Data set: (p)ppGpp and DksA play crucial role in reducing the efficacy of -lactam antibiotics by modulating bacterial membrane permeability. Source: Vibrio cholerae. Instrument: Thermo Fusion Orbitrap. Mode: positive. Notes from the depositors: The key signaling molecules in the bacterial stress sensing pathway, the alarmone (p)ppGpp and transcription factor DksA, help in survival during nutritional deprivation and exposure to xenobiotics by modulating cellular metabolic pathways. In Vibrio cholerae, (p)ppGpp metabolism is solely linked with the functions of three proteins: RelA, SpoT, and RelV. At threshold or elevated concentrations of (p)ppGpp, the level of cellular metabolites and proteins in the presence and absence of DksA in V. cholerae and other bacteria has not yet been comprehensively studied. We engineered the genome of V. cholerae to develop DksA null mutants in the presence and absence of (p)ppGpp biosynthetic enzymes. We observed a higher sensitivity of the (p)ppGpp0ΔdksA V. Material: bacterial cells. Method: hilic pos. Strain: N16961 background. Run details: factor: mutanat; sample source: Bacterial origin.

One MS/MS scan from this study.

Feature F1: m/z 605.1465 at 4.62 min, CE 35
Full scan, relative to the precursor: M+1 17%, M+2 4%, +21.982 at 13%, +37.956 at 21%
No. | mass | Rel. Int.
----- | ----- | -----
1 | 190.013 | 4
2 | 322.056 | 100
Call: Ion formula probably C20H26KN10O10+. This ion alone may not settle the call.
